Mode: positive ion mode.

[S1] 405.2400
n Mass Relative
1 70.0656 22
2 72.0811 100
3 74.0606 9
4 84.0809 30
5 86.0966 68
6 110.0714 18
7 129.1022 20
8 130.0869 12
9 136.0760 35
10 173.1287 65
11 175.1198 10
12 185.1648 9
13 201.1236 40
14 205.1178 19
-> Formula candidates: C22H33N2O5+ (score 0.12, explains 86%). Low-mass fragments fit 173.1287 C8H17N2O2+, 136.0760 C8H10NO+, 86.0966 C5H12N+, 84.0809 C5H10N+, 72.0811 C4H10N+. Commonly read as 136.0760 (tyrosine immonium), 86.0966 (leucine or isoleucine immonium), 84.0809 (lysine or pipecolate immonium), though other structures fit. Eluted at 1.2 min.

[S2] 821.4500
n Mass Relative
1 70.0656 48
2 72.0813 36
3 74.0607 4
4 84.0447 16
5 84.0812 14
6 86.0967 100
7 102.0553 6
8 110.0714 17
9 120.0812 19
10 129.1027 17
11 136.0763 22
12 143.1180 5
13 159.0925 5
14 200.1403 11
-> Low-mass fragments fit 136.0763 C8H10NO+, 120.0812 C8H10N+, 86.0967 C5H12N+, 72.0813 C4H10N+, 70.0656 C4H8N+. Commonly read as 136.0763 (tyrosine immonium), 120.0812 (phenylalanine immonium), 86.0967 (leucine or isoleucine immonium), though other structures fit. Eluted at 3.6 min.

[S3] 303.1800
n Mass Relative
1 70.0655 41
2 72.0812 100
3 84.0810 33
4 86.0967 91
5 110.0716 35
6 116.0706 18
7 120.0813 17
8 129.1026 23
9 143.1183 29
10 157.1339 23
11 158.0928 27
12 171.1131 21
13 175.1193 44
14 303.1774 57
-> Low-mass fragments fit 110.0716 C5H8N3+, 86.0967 C5H12N+, 84.0810 C5H10N+, 72.0812 C4H10N+, 70.0655 C4H8N+. Commonly read as 110.0716 (histidine immonium), 86.0967 (leucine or isoleucine immonium), 84.0810 (lysine or pipecolate immonium), though other structures fit. Eluted at 2.3 min.

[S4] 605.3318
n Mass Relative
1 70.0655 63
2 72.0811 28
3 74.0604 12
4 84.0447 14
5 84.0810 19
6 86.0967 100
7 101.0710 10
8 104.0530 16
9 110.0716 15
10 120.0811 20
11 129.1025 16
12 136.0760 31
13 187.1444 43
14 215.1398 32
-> C29H45N6O8+; most likely C29H44N6O8 as [M+H]+. No structure assigned. A better scan would help confirm this. Confidence 0.79. Eluted at 3.1 min.

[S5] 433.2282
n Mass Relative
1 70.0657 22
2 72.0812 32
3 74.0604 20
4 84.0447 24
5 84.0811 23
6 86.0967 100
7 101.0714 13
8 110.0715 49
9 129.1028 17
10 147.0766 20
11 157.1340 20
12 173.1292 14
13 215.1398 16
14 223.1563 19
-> C18H33N4O8+; most likely C18H32N4O8 as [M+H]+. No structure assigned. A better scan would help confirm this. Confidence 0.73. Eluted at 0.7 min.

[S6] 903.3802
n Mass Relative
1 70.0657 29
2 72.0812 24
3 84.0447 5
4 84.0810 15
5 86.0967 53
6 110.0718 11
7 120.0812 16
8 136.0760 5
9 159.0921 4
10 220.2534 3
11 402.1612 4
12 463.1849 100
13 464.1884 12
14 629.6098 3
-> Likely Diferuloyl putrescine, COc1cc(C=CC(=O)NCCCCNC(=O)C=Cc2ccc(O)c(OC)c2)ccc1O (C24H28N2O6, [2M+Na]+). Class: Cinnamic acids and derivatives. Another ion of the same compound would help confirm this. Confidence 0.80. Eluted at 3.8 min.

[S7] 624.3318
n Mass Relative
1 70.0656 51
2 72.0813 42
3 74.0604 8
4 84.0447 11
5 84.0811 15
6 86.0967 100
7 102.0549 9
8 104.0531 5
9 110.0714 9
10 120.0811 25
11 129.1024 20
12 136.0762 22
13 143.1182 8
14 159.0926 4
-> Low-mass fragments fit 136.0762 C8H10NO+, 120.0811 C8H10N+, 86.0967 C5H12N+, 72.0813 C4H10N+, 70.0656 C4H8N+. Commonly read as 136.0762 (tyrosine immonium), 120.0811 (phenylalanine immonium), 86.0967 (leucine or isoleucine immonium), though other structures fit. Eluted at 3.8 min.

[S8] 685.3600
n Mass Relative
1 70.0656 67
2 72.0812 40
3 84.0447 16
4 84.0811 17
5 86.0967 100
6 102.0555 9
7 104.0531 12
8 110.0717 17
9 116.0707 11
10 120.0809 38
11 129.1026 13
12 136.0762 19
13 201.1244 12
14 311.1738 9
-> Low-mass fragments fit 136.0762 C8H10NO+, 120.0809 C8H10N+, 86.0967 C5H12N+, 72.0812 C4H10N+, 70.0656 C4H8N+. Commonly read as 136.0762 (tyrosine immonium), 120.0809 (phenylalanine immonium), 86.0967 (leucine or isoleucine immonium), though other structures fit. Eluted at 3.6 min.

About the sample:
Organism or sample type: Mus musculus
Mass spectrometer: Q Exactive
Study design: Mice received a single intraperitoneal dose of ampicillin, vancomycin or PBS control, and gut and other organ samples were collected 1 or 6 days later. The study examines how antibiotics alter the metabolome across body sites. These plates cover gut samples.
Extract: methanol-water (1:1)
Material: caecum
Method: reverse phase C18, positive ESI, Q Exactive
Title: ABX 3D Mouse Plates 1-16
Tags: 3DMouse
Accession: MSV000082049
